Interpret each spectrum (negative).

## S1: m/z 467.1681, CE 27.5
57.035:27.0 <C3H5O->,
59.014:36.2 <C2H3O2->,
61.988:12.0,
71.014:8.8 <C3H3O2->,
85.030:27.9 <C4H5O2->,
89.025:5.5 <C3H5O3->,
93.035:9.5 <C6H5O->,
99.045:17.3 <C5H7O2->,
101.024:9.4 <C4H5O3->,
111.009:6.1 <C5H3O3->,
125.025:8.9 <C6H5O3->,
129.019:3.6,
145.077:4.6 <C9H9N2->,
147.030:3.6,
160.064:11.7 <C9H8N2O-•>,
161.046:7.3 <C6H9O5->,
161.072:41.0 <C9H9N2O->,
173.045:22.4 <C7H9O5->,
175.088:20.3 <C10H11N2O->,
189.067:65.0 <C10H9N2O2->,
190.070:3.4,
191.020:10.5 <C6H7O7->,
191.056:24.8 <C7H11O6->,
201.103:6.4 <C12H13N2O->,
203.083:26.9 <C11H11N2O2->,
203.120:6.9 <C12H15N2O->,
209.030:6.6 <C6H9O8->,
229.098:15.8 <C13H13N2O2->,
231.103:2.9,
257.082:3.0,
275.093:5.4 <C15H15O5->,
305.114:39.8 <C15H17N2O5->,
323.125:100.0 <C15H19N2O6->,
324.128:4.5,
365.135:6.2,
449.145:7.4
Identity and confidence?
Best ion formula, uncertain: C21H27N2O10-.

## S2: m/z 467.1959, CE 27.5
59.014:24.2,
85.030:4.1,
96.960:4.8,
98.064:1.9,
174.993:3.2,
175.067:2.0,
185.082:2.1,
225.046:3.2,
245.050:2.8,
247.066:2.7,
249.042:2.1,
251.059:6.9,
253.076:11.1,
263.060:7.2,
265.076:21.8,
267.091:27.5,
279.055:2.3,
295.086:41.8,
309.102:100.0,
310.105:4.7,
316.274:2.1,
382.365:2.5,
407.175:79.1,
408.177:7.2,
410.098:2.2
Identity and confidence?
Neutral losses: C2H4O2 to 407.175. Low-mass fragments fit 59.014 C2H3O2-.

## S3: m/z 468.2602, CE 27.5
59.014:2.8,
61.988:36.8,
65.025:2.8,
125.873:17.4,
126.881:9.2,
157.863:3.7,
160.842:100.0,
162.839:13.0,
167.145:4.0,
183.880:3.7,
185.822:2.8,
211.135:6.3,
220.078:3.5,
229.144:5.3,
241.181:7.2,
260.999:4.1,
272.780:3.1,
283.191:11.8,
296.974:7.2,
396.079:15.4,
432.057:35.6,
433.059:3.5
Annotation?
Best ion formula, uncertain: C24H38NO8-. Some main peaks are unassigned, so the spectrum may be mixed.

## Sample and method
Organism listed for the study: Rostellularia procumbens
Mass spectrometer: Q Exactive
Title: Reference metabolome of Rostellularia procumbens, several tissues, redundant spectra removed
